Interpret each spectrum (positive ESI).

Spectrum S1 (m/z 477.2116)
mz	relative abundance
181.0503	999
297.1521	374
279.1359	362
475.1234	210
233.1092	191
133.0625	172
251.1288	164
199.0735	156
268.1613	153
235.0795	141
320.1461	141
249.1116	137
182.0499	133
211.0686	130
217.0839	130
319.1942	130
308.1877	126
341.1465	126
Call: Losses from the precursor: C6H12O6 to 297.1521. Elutes at 172 s.

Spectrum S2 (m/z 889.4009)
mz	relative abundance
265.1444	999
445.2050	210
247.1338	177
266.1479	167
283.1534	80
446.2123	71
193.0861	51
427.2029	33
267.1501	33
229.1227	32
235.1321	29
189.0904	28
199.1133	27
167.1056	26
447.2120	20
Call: Tentative composition C42H65O20+. Estimated probability 0.68. Elutes at 152 s.
Peaks:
- 283.1534 = C15H23O5+
- 265.1444 = C15H21O4+
- 247.1338 = C15H19O3+
- 193.0861 = C11H13O3+

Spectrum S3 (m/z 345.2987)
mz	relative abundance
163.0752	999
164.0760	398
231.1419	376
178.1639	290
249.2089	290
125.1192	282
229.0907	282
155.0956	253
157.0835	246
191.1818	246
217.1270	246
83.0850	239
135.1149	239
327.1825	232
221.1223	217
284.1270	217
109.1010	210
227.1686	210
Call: Fragments with one fitting formula: 83.0850 C6H11+. Elutes at 362 s.

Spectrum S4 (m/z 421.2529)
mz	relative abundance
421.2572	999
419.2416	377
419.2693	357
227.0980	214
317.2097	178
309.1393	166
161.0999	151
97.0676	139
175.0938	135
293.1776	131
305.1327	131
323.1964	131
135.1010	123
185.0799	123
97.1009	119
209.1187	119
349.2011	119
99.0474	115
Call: Fragments with one fitting formula: 135.1010 C6H15O3+, 97.1009 C7H13+. Elutes at 289 s.

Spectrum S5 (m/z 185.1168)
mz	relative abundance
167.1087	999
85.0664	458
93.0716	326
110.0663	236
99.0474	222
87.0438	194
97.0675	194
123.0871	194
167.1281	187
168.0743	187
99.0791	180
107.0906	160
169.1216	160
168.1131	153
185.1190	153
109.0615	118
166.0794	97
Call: Likely formula C10H16O3 ([M+H]+, ion C10H17O3+). Estimated probability 0.73. Elutes at 185 s.
Peaks:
- 185.1190 = C10H17O3+ precursor
- 167.1087 = C10H15O2+
- 99.0791 = C6H11O+
- 93.0716 = C7H9+
- 87.0438 = C4H7O2+
- 85.0664 = C5H9O+

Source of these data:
Instrument: maXis
Sample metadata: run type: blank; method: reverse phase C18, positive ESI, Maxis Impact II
Project: Lululemon clothes study
